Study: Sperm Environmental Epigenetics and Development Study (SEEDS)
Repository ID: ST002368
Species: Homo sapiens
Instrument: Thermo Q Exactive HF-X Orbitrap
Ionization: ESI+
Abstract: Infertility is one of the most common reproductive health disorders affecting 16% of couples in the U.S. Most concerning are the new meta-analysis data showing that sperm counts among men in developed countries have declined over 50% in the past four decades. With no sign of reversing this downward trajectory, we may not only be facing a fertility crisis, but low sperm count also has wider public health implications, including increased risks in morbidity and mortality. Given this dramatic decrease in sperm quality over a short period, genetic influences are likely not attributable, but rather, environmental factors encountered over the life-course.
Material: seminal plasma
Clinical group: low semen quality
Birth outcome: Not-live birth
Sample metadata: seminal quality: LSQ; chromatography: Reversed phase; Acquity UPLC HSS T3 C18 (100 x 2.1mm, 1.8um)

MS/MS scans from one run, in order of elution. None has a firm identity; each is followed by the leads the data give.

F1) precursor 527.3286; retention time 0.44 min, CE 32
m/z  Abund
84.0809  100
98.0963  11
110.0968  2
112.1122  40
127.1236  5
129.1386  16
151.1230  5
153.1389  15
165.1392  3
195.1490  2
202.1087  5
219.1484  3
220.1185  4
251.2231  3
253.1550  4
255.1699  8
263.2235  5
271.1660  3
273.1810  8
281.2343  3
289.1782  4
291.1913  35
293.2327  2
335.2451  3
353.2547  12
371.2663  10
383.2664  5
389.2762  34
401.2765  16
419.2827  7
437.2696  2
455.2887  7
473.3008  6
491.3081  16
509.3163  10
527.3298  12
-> Neutral losses: 2 H2O to 491.3081. Fragments with one fitting formula: 153.1389 C9H17N2+, 151.1230 C9H15N2+, 129.1386 C7H17N2+, 127.1236 C7H15N2+, 112.1122 C7H14N+, 98.0963 C6H12N+, 84.0809 C5H10N+. Formula candidates: C22H47N4O10+ 0.09.

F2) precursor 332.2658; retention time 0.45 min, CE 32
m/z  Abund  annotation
58.0655  4
72.0810  2
84.0809  9  C5H10N+
112.1122  66  C7H14N+
126.0915  3
129.1388  100  C7H17N2+
130.1422  2
141.1022  6  C7H13N2O+ loss of C8H21N3O2
169.0971  15  C8H13N2O2+ loss of C7H21N3O
170.0811  8  C8H12NO3+ loss of C7H22N4
187.1077  25  C8H15N2O3+ loss of C7H19N3
203.2231  25  C10H27N4+ loss of C5H7NO3
240.1706  12  C12H22N3O2+ loss of C3H12N2O
258.1813  32  C12H24N3O3+ loss of C3H10N2
314.2558  9  C15H32N5O2+ loss of H2O
332.2649  74  C15H34N5O3+ precursor
-> Tentatively NCCCNCCCCNCCCNC(=O)CCC(N)C(=O)O (C15H33N5O3, [M+H]+).
Chance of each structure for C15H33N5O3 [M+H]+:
NCCCNCCCCNCCCNC(=O)CCC(N)C(=O)O 0.67
other 0.33

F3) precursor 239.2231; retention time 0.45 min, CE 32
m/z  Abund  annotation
58.0653  9  C3H8N+ loss of C10H19N3
70.0650  4  C4H8N+ loss of C9H19N3
72.0809  17  C4H10N+ loss of C9H17N3
82.0651  18  C5H8N+ loss of C8H19N3
84.0808  100  C5H10N+ loss of C8H17N3
85.0760  9  C4H9N2+ loss of C9H18N2
86.0596  4
86.0964  5  C5H12N+ loss of C8H15N3
96.0808  17  C6H10N+ loss of C7H17N3
98.0965  33  C6H12N+ loss of C7H15N3
99.0912  4  C5H11N2+ loss of C8H16N2
100.0758  17
108.0804  4  C7H10N+ loss of C6H17N3
110.0959  5  C7H12N+ loss of C6H15N3
111.0920  12  C6H11N2+ loss of C7H16N2
112.0757  30
112.1121  18  C7H14N+ loss of C6H13N3
113.1068  7  C6H13N2+ loss of C7H14N2
114.0913  13
118.0863  13
125.1074  6  C7H13N2+ loss of C6H14N2
126.0913  22
127.1235  11  C7H15N2+ loss of C6H12N2
129.1389  14  C7H17N2+ loss of C6H10N2
139.1231  61  C8H15N2+ loss of C5H12N2
140.1069  6
142.0863  22
155.1536  8  C9H19N2+ loss of C4H8N2
157.1337  46
160.0969  66
163.1077  25
165.1385  5  C10H17N2+ loss of C3H10N2
170.1649  9  C9H20N3+ loss of C4H7N
205.1176  7
222.1948  5
239.2224  69  C13H27N4+ precursor
-> Tentative composition C13H27N4+. The spectrum may be mixed.

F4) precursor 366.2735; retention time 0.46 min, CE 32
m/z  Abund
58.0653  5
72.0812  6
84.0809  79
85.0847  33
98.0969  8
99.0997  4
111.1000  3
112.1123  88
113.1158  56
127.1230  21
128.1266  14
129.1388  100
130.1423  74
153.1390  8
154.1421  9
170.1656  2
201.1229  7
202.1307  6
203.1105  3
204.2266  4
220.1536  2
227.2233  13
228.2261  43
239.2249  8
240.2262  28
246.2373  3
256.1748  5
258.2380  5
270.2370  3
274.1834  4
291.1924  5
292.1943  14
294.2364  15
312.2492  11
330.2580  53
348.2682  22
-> Fragments with one fitting formula: 153.1390 C9H17N2+, 129.1388 C7H17N2+, 127.1230 C7H15N2+, 112.1123 C7H14N+, 98.0969 C6H12N+, 84.0809 C5H10N+, 72.0812 C4H10N+, 58.0653 C3H8N+. The spectrum may be mixed.

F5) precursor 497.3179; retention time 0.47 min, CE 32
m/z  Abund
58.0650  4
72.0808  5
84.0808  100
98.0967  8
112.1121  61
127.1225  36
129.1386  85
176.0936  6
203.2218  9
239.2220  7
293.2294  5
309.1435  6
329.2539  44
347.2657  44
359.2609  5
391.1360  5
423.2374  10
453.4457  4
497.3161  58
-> Fragments with one fitting formula: 129.1386 C7H17N2+, 112.1121 C7H14N+, 98.0967 C6H12N+, 84.0808 C5H10N+, 72.0808 C4H10N+.

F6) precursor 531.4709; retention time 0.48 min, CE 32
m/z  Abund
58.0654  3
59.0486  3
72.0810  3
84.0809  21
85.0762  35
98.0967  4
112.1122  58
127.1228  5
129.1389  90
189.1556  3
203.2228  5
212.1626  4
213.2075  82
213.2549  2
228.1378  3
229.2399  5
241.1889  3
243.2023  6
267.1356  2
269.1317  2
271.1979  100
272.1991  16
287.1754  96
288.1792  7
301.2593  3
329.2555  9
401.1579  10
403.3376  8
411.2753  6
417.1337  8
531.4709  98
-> Fragments with one fitting formula: 129.1389 C7H17N2+, 127.1228 C7H15N2+, 112.1122 C7H14N+, 85.0762 C4H9N2+, 84.0809 C5H10N+.

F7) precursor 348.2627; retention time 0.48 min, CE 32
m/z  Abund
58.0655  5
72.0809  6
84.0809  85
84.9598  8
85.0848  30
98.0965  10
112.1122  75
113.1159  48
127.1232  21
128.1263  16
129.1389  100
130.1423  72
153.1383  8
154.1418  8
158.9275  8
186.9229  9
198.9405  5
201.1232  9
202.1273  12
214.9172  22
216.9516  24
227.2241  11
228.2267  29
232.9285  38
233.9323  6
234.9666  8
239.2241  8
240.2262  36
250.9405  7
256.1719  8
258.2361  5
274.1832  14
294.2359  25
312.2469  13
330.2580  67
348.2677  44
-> Fragments with one fitting formula: 153.1383 C9H17N2+, 129.1389 C7H17N2+, 127.1232 C7H15N2+, 112.1122 C7H14N+, 98.0965 C6H12N+, 84.0809 C5H10N+, 72.0809 C4H10N+, 58.0655 C3H8N+. The spectrum may be mixed.

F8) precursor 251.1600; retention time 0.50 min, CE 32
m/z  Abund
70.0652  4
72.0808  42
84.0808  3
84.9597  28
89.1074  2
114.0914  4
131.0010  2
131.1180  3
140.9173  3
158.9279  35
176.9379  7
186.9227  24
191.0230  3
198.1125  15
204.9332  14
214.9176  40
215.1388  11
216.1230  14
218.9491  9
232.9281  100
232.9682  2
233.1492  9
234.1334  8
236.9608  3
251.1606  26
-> The ion is C10H23N2O5+. A better scan would help confirm this. Some main peaks are unassigned, so the spectrum may be mixed.

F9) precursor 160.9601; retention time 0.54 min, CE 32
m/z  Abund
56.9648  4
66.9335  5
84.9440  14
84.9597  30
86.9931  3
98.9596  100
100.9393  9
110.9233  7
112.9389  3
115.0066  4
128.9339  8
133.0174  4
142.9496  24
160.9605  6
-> Reads as inorganic or metal-containing ion.

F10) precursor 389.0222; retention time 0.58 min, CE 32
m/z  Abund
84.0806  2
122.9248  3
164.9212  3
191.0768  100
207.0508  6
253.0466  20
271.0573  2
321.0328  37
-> Formula candidates: C12H13N4O7S2+ 0.68. Top candidate: [M+H]+ of C12H12N4O7S2.

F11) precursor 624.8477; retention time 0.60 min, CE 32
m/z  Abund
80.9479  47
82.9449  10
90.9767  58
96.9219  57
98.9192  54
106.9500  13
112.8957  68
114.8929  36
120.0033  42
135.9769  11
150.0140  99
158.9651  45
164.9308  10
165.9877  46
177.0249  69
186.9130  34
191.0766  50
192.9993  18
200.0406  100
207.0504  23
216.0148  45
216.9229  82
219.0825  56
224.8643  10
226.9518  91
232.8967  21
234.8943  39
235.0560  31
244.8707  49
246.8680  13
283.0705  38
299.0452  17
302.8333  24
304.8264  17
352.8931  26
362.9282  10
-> Reads as inorganic or metal-containing ion.

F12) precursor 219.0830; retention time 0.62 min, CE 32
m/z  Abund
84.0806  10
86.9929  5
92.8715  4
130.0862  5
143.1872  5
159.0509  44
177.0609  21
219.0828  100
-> Not annotated. The spectrum may be mixed.

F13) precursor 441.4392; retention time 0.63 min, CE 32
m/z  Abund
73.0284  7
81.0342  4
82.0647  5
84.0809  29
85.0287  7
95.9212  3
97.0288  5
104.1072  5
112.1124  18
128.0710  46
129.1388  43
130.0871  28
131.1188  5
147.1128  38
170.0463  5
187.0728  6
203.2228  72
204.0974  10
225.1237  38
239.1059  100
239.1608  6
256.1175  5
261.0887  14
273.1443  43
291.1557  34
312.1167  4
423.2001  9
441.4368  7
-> Fragments with one fitting formula: 147.1128 C6H15N2O2+, 129.1388 C7H17N2+, 128.0710 C6H10NO2+, 112.1124 C7H14N+, 97.0288 C5H5O2+, 85.0287 C4H5O2+, 84.0809 C5H10N+, 73.0284 C3H5O2+.

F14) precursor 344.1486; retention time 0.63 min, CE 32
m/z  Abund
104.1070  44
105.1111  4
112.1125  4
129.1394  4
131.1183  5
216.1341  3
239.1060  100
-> Fragments with one fitting formula: 104.1070 C5H14NO+.

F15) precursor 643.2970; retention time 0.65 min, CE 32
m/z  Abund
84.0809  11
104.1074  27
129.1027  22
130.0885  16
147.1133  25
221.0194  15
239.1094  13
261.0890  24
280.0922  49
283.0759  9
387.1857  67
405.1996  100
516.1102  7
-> Fragments with one fitting formula: 147.1133 C6H15N2O2+, 129.1027 C6H13N2O+, 104.1074 C5H14NO+, 84.0809 C5H10N+.
